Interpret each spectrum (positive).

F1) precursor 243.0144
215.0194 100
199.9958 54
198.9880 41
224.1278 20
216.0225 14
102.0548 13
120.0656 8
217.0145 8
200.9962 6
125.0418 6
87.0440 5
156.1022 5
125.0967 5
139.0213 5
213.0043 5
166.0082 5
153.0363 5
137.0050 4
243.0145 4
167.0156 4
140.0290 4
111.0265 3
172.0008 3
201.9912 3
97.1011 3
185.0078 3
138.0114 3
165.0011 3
Precursor loses CO to 215.0194. Fragments with one fitting formula: 87.0440 C4H7O2+. Observed at 5.9 min.

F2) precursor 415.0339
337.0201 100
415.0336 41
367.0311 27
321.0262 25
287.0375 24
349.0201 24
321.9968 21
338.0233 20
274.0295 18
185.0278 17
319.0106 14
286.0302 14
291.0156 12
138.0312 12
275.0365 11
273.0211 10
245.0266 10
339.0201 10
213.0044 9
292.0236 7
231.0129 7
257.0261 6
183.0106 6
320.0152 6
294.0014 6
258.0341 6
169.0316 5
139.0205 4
Likely metal adduct ion. (p = 0.78). Observed at 6.1 min.

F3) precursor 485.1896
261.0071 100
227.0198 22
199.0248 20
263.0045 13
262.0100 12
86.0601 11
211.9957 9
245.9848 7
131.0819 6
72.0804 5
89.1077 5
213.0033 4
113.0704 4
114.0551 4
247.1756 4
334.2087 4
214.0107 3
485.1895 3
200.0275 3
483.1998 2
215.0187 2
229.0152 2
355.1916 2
Fragments with one fitting formula: 86.0601 C4H8NO+, 72.0804 C4H10N+. Observed at 6.2 min.

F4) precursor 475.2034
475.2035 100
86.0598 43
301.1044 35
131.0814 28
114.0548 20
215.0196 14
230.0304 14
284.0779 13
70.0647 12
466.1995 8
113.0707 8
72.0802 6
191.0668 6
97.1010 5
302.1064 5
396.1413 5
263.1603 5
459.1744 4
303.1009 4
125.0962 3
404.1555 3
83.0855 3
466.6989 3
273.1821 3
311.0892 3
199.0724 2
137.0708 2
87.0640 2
Fragments with one fitting formula: 114.0548 C5H8NO2+, 113.0707 C5H9N2O+, 97.1010 C7H13+, 86.0598 C4H8NO+, 83.0855 C6H11+, 72.0802 C4H10N+, 70.0647 C4H8N+. Often a marker: 70.0647 (proline immonium); isomers are possible. Observed at 6.2 min.

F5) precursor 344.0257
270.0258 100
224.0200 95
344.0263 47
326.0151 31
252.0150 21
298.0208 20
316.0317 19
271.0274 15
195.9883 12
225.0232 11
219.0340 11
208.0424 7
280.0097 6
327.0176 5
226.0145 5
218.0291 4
Precursor loses H2O to 326.0151, CO to 316.0317, CH2O2 to 298.0208, C2H2O3 to 270.0258. Tentative formulas, best first: C13H14NO6S2+ (97% of fragment height); C9H12N3NaO8P+ (97% of fragment height). If right, neutral C13H13NO6S2, [M+H]+. Under C13H14NO6S2+: main product ions: 326.0151 C13H12NO5S2+, 316.0317 C12H14NO5S2+, 298.0208 C12H12NO4S2+, 280.0097 C12H10NO3S2+, 270.0258 C11H12NO3S2+, 252.0150 C11H10NO2S2+, 208.0424 C10H10NO2S+. Observed at 6.3 min.

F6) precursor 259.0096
213.0040 100 C9H9O2S2+ loss of CH2O2
185.0093 67 C8H9OS2+ loss of C2H2O3
240.9990 60 C10H9O3S2+ loss of H2O
109.0104 34 C6H5S+
165.0009 31 C8H5O2S+ loss of C2H6O2S
124.0339 19
137.0057 19 C7H5OS+
207.0109 18 C10H7O3S+ loss of H4OS
157.0145 15 C7H9S2+
214.0070 14
110.0180 11
151.0212 11 C8H7OS+
179.0172 9 C9H7O2S+ loss of CH4O2S
110.9897 9 C5H3OS+
166.0078 8
123.0261 8 C7H7S+
214.9995 7
242.0012 7
102.0543 7
186.0120 6
152.0288 6
180.0241 6
242.9958 5
224.1307 5
138.0125 5
167.0157 5 C8H7O2S+ loss of C2H4O2S
111.0256 5 C6H7S+
91.0546 5 C7H7+
Ion formula probably C10H11O4S2+. (p = 0.69). Observed at 6.3 min.

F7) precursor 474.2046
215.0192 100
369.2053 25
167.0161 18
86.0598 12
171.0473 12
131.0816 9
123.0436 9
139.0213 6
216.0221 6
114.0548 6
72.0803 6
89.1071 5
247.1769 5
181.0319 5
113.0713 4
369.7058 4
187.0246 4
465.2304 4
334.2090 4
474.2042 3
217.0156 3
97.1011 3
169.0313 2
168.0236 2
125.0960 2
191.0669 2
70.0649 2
Fragments with one fitting formula: 114.0548 C5H8NO2+, 86.0598 C4H8NO+, 72.0803 C4H10N+. Observed at 6.4 min.

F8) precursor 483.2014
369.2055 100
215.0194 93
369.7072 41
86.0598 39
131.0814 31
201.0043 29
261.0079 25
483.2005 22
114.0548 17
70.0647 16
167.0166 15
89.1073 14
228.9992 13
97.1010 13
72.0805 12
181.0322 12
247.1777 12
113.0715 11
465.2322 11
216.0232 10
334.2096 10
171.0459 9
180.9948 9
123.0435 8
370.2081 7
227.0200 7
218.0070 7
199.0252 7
Fragments with one fitting formula: 114.0548 C5H8NO2+, 113.0715 C5H9N2O+, 97.1010 C7H13+, 89.1073 C4H13N2+, 86.0598 C4H8NO+, 72.0805 C4H10N+, 70.0647 C4H8N+. Often a marker: 70.0647 (proline immonium); isomers are possible. Observed at 6.5 min.

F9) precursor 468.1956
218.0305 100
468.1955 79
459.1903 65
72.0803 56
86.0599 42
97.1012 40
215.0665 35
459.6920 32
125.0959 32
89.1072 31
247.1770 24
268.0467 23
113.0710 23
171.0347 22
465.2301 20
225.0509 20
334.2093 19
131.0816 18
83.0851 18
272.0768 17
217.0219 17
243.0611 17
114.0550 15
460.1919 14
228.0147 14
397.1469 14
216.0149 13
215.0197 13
Fragments with one fitting formula: 114.0550 C5H8NO2+, 113.0710 C5H9N2O+, 97.1012 C7H13+, 89.1072 C4H13N2+, 86.0599 C4H8NO+, 83.0851 C6H11+, 72.0803 C4H10N+. Observed at 6.7 min.

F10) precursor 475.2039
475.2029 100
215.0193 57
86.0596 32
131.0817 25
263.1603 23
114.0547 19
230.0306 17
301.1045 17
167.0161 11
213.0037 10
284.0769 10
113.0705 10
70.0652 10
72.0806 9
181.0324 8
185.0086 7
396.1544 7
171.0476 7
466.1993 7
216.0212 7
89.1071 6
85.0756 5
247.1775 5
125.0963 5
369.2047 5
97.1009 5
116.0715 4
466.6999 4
Fragments with one fitting formula: 116.0715 C5H10NO2+, 114.0547 C5H8NO2+, 113.0705 C5H9N2O+, 97.1009 C7H13+, 89.1071 C4H13N2+, 86.0596 C4H8NO+, 85.0756 C4H9N2+, 72.0806 C4H10N+, 70.0652 C4H8N+. Often a marker: 70.0652 (proline immonium); isomers are possible. Observed at 6.7 min.

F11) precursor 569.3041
296.1472 100
152.0315 18 C5H7NNaO3+
297.1511 13
215.0197 9
86.0595 6 C4H8NO+
461.1893 6
185.0092 4
72.0808 3
Ion formula probably C26H46N2NaO10+. This ion alone may not settle the call. (p = 0.80). Observed at 6.8 min.

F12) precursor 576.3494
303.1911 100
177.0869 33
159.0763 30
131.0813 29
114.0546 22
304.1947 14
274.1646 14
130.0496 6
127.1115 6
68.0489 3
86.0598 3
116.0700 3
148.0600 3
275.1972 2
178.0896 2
Fragments with one fitting formula: 130.0496 C5H8NO3+, 114.0546 C5H8NO2+. Observed at 6.9 min.

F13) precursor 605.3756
303.1912 100 C14H27N2O5+
177.0869 37 C6H13N2O4+
159.0763 30 C6H11N2O3+
131.0813 28
114.0548 21 C5H8NO2+
304.1945 14
127.1117 5 C8H15O+
68.0489 3
178.0893 3
86.0602 2
160.0796 2
Ion formula probably C28H53N4O10+. Likely class: Carboxylic acids and derivatives. (p = 0.73). Observed at 7.0 min.

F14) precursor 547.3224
274.1651 100 C13H24NO5+
130.0496 39 C5H8NO3+
148.0604 21 C5H10NO4+
275.1693 16
112.0393 9 C5H6NO2+
127.1112 8 C8H15O+
115.0387 6 C5H7O3+
102.0547 3
131.0529 2
276.1731 2
Ion formula probably C26H47N2O10+. (p = 0.83). Observed at 7.0 min.

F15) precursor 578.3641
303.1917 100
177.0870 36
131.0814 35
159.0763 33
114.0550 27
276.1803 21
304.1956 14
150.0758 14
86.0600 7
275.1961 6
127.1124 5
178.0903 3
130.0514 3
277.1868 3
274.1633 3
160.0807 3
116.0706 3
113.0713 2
Fragments with one fitting formula: 114.0550 C5H8NO2+, 86.0600 C4H8NO+. Observed at 7.1 min.

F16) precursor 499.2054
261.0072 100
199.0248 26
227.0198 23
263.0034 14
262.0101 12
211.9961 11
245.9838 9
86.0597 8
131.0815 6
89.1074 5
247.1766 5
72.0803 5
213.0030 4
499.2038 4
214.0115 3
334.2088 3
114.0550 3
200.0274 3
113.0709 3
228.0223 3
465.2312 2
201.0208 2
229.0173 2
Fragments with one fitting formula: 89.1074 C4H13N2+, 86.0597 C4H8NO+. Observed at 7.2 min.

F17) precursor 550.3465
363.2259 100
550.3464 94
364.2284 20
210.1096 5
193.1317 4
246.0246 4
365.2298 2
Ion formula probably C27H49N3NaO7+. (p = 0.67). Observed at 7.3 min.

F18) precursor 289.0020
261.0073 100 C10H13O2S3+ loss of CO
211.9964 43
199.0248 35 C9H11OS2+ loss of C2H2O2S
245.9844 19
230.9607 18 C8H7O2S3+ loss of C3H6O
227.0198 15 C10H11O2S2+ loss of CH2OS
213.0022 14
171.0299 13 C8H11S2+
262.0099 13
184.0011 11
124.0341 10
263.0039 9
123.0262 8 C7H7S+
214.0109 7
138.0497 6
198.9882 5 C8H7O2S2+ loss of C3H6OS
185.0082 4
217.9900 4
156.0067 4
151.0217 3
200.0294 3
125.0415 3
246.9858 3
244.9770 2
228.0228 2
181.0317 2
152.0276 2
91.0548 2
C11H13O3S3+; most likely C11H12O3S3 as [M+H]+. No structure assigned. (p = 0.84). Observed at 7.3 min.
Possible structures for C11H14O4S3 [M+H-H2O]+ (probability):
  CSc1c(O)c(SC)c(SC)c(O)c1CC(=O)O: 0.11
  other: 0.89

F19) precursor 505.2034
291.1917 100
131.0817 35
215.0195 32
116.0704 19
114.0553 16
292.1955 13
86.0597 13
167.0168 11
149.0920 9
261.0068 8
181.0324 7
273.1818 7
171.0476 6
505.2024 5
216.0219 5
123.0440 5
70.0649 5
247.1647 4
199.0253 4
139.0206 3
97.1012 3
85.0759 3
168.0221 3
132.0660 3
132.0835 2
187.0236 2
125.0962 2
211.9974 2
Fragments with one fitting formula: 116.0704 C5H10NO2+, 114.0553 C5H8NO2+, 86.0597 C4H8NO+. Observed at 7.4 min.

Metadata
Organism or sample type: Burkholderia cenocepacia
Mass spectrometer: impact II
Method: positive mode, impact II
Strain: K56-2
Medium: M9 minimal medium
Genotype: hmgA mutant (pyomelanin-producing)
Study: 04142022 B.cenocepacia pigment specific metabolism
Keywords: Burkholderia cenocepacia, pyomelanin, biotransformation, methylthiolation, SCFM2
